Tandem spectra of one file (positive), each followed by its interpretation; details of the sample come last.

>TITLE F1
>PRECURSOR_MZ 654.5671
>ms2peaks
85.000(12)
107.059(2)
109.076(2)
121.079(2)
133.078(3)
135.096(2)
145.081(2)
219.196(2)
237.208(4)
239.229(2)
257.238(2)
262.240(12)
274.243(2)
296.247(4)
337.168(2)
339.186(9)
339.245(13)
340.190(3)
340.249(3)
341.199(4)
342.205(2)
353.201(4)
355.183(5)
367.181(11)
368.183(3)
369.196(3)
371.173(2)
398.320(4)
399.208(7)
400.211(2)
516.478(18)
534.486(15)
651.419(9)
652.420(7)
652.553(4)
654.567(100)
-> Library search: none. Formula: undetermined. By mass alone: 109.076 C6H9N2+. Retention 8.8 min.

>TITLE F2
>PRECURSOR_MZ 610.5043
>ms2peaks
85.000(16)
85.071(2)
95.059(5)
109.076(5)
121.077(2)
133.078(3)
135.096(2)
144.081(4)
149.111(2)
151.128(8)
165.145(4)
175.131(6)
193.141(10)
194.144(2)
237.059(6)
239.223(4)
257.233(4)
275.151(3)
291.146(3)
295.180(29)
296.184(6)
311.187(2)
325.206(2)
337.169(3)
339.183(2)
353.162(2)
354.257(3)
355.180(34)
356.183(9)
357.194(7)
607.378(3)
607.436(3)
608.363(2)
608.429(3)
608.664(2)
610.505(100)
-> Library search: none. Formula: undetermined. By mass alone: 144.081 C10H10N+, 109.076 C6H9N2+. Retention 8.9 min.

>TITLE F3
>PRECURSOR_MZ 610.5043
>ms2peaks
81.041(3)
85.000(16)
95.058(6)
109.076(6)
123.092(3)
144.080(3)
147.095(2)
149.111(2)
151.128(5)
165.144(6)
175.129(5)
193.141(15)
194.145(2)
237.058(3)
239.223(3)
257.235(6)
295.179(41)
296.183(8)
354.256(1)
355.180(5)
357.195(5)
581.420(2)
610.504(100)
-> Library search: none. Formula: undetermined. By mass alone: 123.092 C7H11N2+, 109.076 C6H9N2+. Retention 8.9 min.

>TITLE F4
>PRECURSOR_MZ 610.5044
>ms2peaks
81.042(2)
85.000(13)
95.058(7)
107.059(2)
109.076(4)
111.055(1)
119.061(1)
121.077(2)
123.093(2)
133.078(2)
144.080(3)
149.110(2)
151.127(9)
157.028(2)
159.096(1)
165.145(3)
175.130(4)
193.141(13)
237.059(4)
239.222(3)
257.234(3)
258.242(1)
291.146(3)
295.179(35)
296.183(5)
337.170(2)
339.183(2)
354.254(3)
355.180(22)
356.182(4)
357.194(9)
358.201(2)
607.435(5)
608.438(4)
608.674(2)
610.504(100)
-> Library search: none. Formula: undetermined. By mass alone: 144.080 C10H10N+, 109.076 C6H9N2+. Retention 8.9 min.

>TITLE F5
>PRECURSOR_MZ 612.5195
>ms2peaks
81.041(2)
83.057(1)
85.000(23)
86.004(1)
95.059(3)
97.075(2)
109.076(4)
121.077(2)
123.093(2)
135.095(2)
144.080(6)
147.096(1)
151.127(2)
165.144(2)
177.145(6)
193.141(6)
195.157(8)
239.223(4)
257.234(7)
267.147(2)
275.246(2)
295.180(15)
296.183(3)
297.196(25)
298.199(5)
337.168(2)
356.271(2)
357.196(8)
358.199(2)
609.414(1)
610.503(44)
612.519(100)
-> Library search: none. Formula: undetermined. By mass alone: 144.080 C10H10N+, 109.076 C6H9N2+. Retention 9.1 min.

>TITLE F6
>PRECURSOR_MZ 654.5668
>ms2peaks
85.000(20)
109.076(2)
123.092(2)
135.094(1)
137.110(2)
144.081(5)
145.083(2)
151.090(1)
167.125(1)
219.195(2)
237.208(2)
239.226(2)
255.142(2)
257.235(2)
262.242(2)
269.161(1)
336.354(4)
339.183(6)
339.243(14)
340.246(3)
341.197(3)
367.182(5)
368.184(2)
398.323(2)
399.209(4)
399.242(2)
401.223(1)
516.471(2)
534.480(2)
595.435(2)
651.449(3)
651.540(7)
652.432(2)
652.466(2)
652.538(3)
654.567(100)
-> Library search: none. Formula: undetermined. By mass alone: 144.081 C10H10N+, 123.092 C7H11N2+, 109.076 C6H9N2+. Retention 9.0 min.

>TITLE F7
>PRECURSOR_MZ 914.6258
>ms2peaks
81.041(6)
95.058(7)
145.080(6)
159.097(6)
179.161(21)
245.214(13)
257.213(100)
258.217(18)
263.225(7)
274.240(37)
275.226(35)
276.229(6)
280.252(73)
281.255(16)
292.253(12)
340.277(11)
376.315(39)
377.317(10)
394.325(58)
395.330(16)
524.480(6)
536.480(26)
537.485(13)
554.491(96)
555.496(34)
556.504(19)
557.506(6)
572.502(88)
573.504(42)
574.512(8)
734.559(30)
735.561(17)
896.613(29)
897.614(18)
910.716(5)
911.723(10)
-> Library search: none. Formula: undetermined. Neutral losses: H2O to 896.613, C6H12O6 to 734.559. Retention 8.7 min.

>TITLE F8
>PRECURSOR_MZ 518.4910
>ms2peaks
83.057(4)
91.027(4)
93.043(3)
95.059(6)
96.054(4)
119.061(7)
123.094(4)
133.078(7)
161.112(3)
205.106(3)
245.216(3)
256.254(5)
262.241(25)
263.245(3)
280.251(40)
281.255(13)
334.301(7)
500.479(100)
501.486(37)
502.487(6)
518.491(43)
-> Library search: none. Formula: undetermined. Neutral losses: H2O to 500.479. By mass alone: 119.061 C7H7N2+. Retention 9.0 min.

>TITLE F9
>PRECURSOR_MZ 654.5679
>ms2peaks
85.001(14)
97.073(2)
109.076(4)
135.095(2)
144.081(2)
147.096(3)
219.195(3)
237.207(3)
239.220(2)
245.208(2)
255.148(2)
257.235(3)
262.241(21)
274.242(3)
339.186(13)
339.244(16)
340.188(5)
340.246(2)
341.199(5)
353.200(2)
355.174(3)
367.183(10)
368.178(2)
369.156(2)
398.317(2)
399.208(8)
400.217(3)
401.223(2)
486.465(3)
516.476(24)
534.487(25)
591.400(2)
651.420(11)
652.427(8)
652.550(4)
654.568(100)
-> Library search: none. Formula: undetermined. By mass alone: 144.081 C10H10N+, 109.076 C6H9N2+. Retention 8.8 min.

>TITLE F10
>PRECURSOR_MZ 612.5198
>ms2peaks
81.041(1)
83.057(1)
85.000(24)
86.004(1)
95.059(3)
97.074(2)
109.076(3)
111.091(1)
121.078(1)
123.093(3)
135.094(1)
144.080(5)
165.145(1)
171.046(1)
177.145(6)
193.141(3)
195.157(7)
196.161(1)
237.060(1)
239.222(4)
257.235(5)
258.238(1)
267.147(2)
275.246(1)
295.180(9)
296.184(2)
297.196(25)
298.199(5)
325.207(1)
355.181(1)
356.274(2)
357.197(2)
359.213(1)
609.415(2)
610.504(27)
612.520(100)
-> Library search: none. Formula: undetermined. By mass alone: 144.080 C10H10N+, 109.076 C6H9N2+. Retention 9.1 min.

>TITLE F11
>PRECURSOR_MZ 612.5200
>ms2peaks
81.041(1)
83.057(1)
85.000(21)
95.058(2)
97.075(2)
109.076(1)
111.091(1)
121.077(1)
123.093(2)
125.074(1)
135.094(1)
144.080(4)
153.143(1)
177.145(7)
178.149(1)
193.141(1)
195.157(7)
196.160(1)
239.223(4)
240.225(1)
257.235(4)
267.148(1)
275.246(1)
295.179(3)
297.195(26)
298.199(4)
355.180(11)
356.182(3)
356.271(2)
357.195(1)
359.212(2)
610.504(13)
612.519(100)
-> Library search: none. Formula: undetermined. By mass alone: 144.080 C10H10N+, 109.076 C6H9N2+. Retention 9.2 min.

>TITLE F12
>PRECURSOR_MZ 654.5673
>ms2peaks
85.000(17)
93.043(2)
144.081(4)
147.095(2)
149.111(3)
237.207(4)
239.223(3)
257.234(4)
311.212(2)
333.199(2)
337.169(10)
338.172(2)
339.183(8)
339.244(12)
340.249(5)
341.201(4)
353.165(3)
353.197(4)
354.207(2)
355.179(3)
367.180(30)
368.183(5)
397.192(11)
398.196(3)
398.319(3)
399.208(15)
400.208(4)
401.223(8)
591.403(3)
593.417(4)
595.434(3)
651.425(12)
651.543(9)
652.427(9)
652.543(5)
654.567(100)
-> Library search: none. Formula: undetermined. By mass alone: 144.081 C10H10N+. Retention 9.1 min.

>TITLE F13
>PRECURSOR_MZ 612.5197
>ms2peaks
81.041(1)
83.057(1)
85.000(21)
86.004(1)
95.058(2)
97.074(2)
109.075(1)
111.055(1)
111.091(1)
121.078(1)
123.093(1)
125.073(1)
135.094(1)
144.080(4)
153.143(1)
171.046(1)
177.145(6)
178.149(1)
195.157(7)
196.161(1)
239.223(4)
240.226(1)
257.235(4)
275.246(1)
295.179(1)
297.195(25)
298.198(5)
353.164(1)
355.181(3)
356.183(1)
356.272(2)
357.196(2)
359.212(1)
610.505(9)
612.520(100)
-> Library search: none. Formula: undetermined. By mass alone: 144.080 C10H10N+, 111.091 C6H11N2+. Retention 9.2 min.

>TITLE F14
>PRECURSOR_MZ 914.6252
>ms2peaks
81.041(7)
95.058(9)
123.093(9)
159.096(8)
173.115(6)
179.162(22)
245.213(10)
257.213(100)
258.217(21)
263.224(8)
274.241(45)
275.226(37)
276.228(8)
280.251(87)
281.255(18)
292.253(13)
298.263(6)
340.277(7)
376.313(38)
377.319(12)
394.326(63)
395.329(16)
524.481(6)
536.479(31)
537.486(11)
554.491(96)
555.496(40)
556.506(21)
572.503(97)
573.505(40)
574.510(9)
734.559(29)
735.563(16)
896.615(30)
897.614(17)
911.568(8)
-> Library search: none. Formula: undetermined. Neutral losses: H2O to 896.615, C6H12O6 to 734.559. Retention 8.8 min.

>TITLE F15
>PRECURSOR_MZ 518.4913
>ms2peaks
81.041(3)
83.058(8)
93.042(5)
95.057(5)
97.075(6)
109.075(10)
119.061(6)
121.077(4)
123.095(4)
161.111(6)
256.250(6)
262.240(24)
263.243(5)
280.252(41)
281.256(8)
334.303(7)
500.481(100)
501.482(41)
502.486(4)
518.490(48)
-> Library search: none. Formula: undetermined. Neutral losses: H2O to 500.481. By mass alone: 119.061 C7H7N2+. Retention 9.0 min.

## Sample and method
Species: Sarcophyton glaucum
Instrument: maXis
Sample: latitude and longitude as deposited: 7.18 N, 134.36 E; method: C18 reverse phase, ESI positive, maXis; genotype: clade F; extract: dichloromethane-methanol (1:1); material: soft coral tissue, dried
Project: Sarcophyton coral samples from Palau
Tags: coral
